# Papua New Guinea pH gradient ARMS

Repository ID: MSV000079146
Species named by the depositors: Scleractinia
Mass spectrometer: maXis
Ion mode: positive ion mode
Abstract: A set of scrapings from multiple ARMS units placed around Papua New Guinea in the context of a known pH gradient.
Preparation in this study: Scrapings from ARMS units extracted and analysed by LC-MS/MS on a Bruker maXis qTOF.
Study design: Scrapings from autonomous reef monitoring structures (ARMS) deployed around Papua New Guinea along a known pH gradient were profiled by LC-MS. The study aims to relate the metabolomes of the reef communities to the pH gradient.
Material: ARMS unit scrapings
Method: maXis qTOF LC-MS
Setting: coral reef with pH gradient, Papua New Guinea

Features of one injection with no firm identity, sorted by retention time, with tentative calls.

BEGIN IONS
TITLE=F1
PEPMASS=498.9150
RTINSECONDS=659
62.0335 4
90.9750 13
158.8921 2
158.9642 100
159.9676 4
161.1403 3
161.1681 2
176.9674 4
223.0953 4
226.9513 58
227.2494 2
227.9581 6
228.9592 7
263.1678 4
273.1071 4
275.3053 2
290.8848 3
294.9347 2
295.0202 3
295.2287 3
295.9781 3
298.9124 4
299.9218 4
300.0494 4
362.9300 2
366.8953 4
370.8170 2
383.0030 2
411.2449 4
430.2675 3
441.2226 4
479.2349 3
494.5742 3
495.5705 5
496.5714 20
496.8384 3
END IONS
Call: Likely inorganic or metal-containing ion.

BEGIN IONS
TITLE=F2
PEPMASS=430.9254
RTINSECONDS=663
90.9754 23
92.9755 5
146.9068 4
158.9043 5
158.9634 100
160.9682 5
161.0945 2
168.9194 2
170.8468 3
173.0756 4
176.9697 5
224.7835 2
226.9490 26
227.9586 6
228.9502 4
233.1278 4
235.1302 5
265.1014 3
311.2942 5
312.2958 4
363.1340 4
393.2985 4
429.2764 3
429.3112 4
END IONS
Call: Likely inorganic or metal-containing ion.

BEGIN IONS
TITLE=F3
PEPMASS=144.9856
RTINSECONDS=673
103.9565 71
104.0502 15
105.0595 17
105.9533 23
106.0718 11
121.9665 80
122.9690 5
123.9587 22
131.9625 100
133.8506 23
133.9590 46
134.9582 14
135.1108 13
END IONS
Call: Likely inorganic or metal-containing ion.

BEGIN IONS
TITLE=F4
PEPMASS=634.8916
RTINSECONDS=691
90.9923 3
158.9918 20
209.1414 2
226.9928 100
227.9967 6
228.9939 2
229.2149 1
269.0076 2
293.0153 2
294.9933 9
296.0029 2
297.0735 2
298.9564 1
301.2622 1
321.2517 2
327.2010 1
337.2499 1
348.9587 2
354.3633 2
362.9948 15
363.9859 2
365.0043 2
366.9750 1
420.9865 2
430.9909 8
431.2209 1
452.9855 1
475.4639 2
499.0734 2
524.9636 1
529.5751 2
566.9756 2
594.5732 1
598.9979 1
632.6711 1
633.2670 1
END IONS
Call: Likely inorganic or metal-containing ion. A better scan would help confirm this.

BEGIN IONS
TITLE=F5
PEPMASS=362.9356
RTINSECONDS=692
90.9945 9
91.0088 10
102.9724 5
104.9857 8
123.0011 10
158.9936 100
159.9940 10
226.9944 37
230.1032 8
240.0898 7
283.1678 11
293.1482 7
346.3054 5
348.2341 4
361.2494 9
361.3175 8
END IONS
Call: Likely inorganic or metal-containing ion. A better scan would help confirm this.

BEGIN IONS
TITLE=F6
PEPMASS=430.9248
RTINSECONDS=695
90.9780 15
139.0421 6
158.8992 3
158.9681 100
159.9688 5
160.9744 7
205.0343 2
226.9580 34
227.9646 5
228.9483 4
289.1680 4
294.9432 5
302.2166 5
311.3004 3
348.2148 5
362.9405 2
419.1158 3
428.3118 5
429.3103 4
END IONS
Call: Likely inorganic or metal-containing ion.

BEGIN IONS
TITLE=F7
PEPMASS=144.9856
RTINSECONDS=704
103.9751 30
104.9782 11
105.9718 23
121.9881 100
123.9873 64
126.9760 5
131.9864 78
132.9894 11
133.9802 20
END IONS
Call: Likely inorganic or metal-containing ion. A better scan would help confirm this.

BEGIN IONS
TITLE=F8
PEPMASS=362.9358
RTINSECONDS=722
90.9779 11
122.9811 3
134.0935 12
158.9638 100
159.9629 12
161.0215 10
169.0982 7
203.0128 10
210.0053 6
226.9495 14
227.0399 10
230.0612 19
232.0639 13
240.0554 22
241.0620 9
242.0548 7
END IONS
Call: Likely inorganic or metal-containing ion.

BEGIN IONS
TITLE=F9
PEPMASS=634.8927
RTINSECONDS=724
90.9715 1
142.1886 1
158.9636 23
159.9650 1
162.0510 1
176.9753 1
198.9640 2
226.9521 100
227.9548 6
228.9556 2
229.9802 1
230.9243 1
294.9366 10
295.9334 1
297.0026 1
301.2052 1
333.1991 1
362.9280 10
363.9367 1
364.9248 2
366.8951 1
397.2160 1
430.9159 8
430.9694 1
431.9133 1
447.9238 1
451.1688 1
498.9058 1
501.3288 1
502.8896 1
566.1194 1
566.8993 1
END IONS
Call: Likely inorganic or metal-containing ion.

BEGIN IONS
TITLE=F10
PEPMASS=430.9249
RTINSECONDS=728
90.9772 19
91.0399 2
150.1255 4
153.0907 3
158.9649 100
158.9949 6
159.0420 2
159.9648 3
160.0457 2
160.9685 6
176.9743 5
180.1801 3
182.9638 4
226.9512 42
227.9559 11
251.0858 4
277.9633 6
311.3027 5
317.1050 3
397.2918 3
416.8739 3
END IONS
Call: Likely inorganic or metal-containing ion.

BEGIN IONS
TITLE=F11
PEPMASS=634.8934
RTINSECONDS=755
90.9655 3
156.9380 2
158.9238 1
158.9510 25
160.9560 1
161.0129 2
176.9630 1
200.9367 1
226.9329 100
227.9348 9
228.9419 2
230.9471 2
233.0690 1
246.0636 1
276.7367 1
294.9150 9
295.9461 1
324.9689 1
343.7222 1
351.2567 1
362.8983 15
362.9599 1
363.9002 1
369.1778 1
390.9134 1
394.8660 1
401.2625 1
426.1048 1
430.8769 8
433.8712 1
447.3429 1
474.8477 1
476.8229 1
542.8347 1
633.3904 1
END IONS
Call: Likely inorganic or metal-containing ion.

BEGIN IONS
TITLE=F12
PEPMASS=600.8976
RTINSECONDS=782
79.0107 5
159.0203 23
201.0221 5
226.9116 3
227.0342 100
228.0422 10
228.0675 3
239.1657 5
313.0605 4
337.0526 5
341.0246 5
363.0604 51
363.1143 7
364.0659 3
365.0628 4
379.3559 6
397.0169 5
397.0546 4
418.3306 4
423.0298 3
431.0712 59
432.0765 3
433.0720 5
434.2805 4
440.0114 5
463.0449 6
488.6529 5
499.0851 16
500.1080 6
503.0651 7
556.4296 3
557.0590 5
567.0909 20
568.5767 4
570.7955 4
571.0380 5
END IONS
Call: Likely inorganic or metal-containing ion. A better scan would help confirm this.

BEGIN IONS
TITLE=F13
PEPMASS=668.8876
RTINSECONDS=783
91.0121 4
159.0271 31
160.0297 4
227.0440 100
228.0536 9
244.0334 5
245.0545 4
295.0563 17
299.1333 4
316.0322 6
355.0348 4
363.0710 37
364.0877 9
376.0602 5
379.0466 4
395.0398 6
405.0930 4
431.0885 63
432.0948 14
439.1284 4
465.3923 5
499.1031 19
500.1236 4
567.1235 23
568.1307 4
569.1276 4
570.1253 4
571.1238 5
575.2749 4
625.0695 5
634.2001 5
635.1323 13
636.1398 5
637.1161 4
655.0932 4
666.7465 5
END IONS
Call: Likely inorganic or metal-containing ion. A better scan would help confirm this.

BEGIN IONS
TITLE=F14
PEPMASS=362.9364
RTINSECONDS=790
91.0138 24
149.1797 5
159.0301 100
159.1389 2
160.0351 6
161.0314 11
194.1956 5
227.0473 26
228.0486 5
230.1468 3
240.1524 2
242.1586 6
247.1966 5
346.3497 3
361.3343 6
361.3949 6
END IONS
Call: Likely inorganic or metal-containing ion. A better scan would help confirm this.

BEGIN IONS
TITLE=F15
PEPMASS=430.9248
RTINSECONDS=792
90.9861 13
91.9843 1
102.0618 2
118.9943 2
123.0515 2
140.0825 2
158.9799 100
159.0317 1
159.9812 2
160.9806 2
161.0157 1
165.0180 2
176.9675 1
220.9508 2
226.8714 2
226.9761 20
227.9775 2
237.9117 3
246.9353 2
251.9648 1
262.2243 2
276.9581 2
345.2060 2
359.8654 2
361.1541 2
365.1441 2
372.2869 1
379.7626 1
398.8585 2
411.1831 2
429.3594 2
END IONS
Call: Likely inorganic or metal-containing ion.
